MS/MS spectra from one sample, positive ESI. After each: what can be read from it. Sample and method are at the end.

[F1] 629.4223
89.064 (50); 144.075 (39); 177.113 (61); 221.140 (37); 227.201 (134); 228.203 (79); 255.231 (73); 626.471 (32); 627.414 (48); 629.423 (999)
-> Tentative composition C34H61O10+. A better scan would help confirm this. It comes off at 6.8 min.

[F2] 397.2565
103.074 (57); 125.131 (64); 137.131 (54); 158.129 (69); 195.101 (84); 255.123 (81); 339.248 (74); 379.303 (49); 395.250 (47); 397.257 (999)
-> Tentative composition C25H34NO3+. What was isolated is the M+1 isotope of that ion. It comes off at 7.0 min.

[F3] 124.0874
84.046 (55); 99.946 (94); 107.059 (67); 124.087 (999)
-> Tentative composition C6H10N3+. A better scan would help confirm this. It comes off at 7.2 min.

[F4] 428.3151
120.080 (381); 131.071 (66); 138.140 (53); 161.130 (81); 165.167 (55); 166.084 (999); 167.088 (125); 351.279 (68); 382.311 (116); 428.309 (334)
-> Composition C27H42NO3+; not identified further. A better scan would help confirm this. It comes off at 7.3 min.

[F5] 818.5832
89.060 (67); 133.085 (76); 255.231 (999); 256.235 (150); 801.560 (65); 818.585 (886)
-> [M+NH4]+ of C40H80O15; probably CCCCCCCCCCCCCC(=O)OCCOCCOCCOCCOCCOCCOCCOCCOCCOCCOCCOCCOCCO or a near isomer. Class: Fatty Acyls. It comes off at 6.9 min.
Peak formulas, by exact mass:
  89.060 = C4H9O2+
  133.085 = C6H13O3+
  255.231 = C16H31O2+
  801.560 = C40H81O15+ loss of NH3
  818.585 = precursor
Possible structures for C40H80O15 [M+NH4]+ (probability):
  CCCCCCCCCCCCCC(=O)OCCOCCOCCOCCOCCOCCOCCOCCOCCOCCOCCOCCOCCO 78%
  something else 22%

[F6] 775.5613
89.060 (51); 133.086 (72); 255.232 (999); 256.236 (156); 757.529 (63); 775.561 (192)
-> Tentative composition C39H81O14+. What was isolated is the M+2 isotope of that ion. It comes off at 6.9 min.

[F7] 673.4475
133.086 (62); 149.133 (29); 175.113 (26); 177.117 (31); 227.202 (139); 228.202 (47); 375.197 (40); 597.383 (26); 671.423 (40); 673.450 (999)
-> Tentative composition C36H65O11+. A better scan would help confirm this. It comes off at 6.7 min.

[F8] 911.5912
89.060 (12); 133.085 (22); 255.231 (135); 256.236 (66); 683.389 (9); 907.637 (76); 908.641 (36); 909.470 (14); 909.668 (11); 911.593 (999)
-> [M+Na]+ of C44H88O17; probably CCCCCCCCCCCCCC(=O)OCCOCCOCCOCCOCCOCCOCCOCCOCCOCCOCCOCCOCCOCCOCCO or a near isomer. It comes off at 6.8 min.

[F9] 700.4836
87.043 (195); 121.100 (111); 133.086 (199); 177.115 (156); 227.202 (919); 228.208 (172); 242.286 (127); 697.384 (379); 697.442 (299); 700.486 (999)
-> Composition C34H70NO13+; not identified further. A better scan would help confirm this. It comes off at 6.7 min.

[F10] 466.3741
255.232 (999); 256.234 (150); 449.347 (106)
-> Tentatively CCCCCCCCCCCCCC(=O)OCCOCCOCCOCCOCCO or a related isomer (C24H48O7, [M+NH4]+). Class: Fatty Acyls. It comes off at 7.0 min.
Peak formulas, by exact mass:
  255.232 = C16H31O2+
  449.347 = C24H49O7+ loss of NH3
Possible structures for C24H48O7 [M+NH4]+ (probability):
  CCCCCCCCCCCCCC(=O)OCCOCCOCCOCCOCCO 67%
  something else 33%

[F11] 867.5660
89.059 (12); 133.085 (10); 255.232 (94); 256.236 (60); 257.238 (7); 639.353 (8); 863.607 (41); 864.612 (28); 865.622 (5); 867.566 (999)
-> Tentative composition C42H84NaO16+. Another ion of the same compound would help confirm this. It comes off at 6.9 min.

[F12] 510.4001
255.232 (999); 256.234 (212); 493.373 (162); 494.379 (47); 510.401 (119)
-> Tentatively CCCCCCCCCCCCCC(=O)OCCOCCOCCOCCOCCOCCO or a related isomer (C26H52O8, [M+NH4]+). Class: Fatty Acyls. It comes off at 7.0 min.
Peak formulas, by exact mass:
  255.232 = C16H31O2+
  493.373 = C26H53O8+ loss of NH3
  510.401 = precursor
Possible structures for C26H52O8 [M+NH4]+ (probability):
  CCCCCCCCCCCCCC(=O)OCCOCCOCCOCCOCCOCCO 60%
  something else 40%

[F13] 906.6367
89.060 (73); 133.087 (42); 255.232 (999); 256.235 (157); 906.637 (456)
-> [M+NH4]+ of C44H88O17; probably CCCCCCCCCCCCCC(=O)OCCOCCOCCOCCOCCOCCOCCOCCOCCOCCOCCOCCOCCOCCOCCO or a near isomer. Class: Fatty Acyls. It comes off at 6.8 min.
Peak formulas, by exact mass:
  89.060 = C4H9O2+
  255.232 = C16H31O2+
  906.637 = precursor
Possible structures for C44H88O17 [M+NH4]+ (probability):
  CCCCCCCCCCCCCC(=O)OCCOCCOCCOCCOCCOCCOCCOCCOCCOCCOCCOCCOCCOCCOCCO 78%
  something else 22%

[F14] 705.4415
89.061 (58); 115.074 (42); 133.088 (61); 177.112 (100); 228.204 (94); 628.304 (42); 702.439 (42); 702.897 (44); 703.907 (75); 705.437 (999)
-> Composition C34H66NaO13+; not identified further. A better scan would help confirm this. It comes off at 6.8 min.

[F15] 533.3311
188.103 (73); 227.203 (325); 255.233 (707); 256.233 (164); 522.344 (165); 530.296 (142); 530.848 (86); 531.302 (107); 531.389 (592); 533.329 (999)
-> Tentative composition C27H49O10+. This spectrum alone may not be enough to confirm it. It comes off at 6.8 min.

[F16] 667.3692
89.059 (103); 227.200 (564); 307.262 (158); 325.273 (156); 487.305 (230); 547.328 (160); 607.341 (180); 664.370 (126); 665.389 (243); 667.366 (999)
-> Losses from the precursor: C6H12O6 to 487.305. Low-mass fragments fit 89.059 C4H9O2+. Often a marker: 89.059 (polyethylene glycol unit); isomers are possible. It comes off at 6.7 min.

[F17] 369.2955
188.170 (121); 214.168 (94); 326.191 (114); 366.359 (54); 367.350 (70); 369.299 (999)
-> Tentative composition C20H42NaO4+. Another ion of the same compound would help confirm this. It comes off at 7.3 min.

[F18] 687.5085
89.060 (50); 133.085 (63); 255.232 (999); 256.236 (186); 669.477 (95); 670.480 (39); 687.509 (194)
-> C35H73O12+; most likely C35H72O12 as [M+H]+. No structure assigned. Class: Organooxygen compounds. What was isolated is the M+2 isotope of that ion. It comes off at 6.9 min.

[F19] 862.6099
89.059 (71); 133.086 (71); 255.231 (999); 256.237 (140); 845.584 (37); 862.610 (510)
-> [M+NH4]+ of C42H84O16; probably CCCCCCCCCCCCCC(=O)OCCOCCOCCOCCOCCOCCOCCOCCOCCOCCOCCOCCOCCOCCO or a near isomer. Class: Fatty Acyls. It comes off at 6.8 min.
Peak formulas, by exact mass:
  89.059 = C4H9O2+
  133.086 = C6H13O3+
  255.231 = C16H31O2+
  862.610 = precursor
Possible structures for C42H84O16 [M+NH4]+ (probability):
  CCCCCCCCCCCCCC(=O)OCCOCCOCCOCCOCCOCCOCCOCCOCCOCCOCCOCCOCCOCCO 78%
  something else 22%

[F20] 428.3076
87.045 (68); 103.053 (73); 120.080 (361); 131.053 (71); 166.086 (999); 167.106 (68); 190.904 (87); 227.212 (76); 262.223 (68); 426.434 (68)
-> Low-mass fragments fit 120.080 C8H10N+, 103.053 C8H7+, 87.045 C4H7O2+. Often a marker: 120.080 (phenylalanine immonium); isomers are possible. It comes off at 7.3 min.

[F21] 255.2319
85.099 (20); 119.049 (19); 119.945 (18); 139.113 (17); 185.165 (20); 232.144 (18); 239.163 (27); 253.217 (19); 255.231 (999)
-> Tentative composition C16H31O2+. A better scan would help confirm this. It comes off at 7.0 min.

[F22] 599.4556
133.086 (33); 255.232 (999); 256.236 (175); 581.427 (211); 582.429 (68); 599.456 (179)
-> Tentative composition C31H65O10+. What was isolated is the M+2 isotope of that ion. It comes off at 7.0 min.

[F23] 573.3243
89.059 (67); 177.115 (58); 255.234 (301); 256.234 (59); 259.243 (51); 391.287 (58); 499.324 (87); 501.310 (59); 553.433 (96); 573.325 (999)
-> Losses from the precursor: C2H2O3 to 499.324. Low-mass fragments fit 89.059 C4H9O2+. Often a marker: 89.059 (polyethylene glycol unit); isomers are possible. It comes off at 6.8 min.

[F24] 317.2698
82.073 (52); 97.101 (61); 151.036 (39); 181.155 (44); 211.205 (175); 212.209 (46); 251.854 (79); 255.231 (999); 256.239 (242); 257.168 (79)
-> Tentatively 2-(2-hydroxyethoxy)ethyl tetradecanoate, CCCCCCCCCCCCCC(=O)OCCOCCO or a related isomer (C18H36O4, [M+H]+). It comes off at 7.0 min.
Peak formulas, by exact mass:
  97.101 = C7H13+
  211.205 = C14H27O+ loss of C4H10O3
  255.231 = C16H31O2+ loss of C2H6O2
Possible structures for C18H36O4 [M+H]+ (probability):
  2-(2-hydroxyethoxy)ethyl tetradecanoate, CCCCCCCCCCCCCC(=O)OCCOCCO 68%
  something else 32%

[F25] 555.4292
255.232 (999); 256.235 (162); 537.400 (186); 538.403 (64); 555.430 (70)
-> C29H61O9+; most likely C29H60O9 as [M+H]+. No structure assigned. What was isolated is the M+2 isotope of that ion. It comes off at 7.0 min.

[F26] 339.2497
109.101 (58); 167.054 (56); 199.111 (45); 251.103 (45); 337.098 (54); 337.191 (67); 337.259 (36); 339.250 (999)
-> Tentative composition C18H36NaO4+. A better scan would help confirm this. It comes off at 7.1 min.

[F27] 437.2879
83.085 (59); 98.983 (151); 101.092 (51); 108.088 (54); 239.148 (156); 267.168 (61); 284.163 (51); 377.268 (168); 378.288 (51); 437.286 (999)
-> Tentative composition C25H41O6+. A better scan would help confirm this. It comes off at 7.3 min.

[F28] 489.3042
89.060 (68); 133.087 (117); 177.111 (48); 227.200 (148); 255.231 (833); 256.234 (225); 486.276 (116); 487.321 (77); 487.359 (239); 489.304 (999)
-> Tentative composition C25H45O9+. This spectrum alone may not be enough to confirm it. It comes off at 6.8 min.
Peak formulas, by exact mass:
  89.060 = C4H9O2+
  177.111 = C8H17O4+
  227.200 = C14H27O2+
  255.231 = C16H31O2+
  489.304 = precursor

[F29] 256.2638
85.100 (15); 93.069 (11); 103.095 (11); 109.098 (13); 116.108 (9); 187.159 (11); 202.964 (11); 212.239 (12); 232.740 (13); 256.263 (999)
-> C16H34NO+; most likely C16H33NO as [M+H]+. No structure assigned. It comes off at 7.1 min.

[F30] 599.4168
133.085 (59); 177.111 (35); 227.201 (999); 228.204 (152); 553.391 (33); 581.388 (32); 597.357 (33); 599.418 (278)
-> Composition C33H59O9+; not identified further. A better scan would help confirm this. It comes off at 6.7 min.
Peak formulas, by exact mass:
  227.201 = C14H27O2+
  599.418 = precursor
Possible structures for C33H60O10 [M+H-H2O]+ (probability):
  Nonoxynol-9, CCCCCCCCCc1ccc(OCCOCCOCCOCCOCCOCCOCCOCCOCCO)cc1 21%
  something else 79%

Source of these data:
Sample origin: Homo sapiens
Instrument: maXis impact HD
Extract: 90% ethanol-water
Material: stool (fecal swab)
Method: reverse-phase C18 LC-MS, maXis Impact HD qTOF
Project: American Gut Phase 1 - Metabolomics
MassIVE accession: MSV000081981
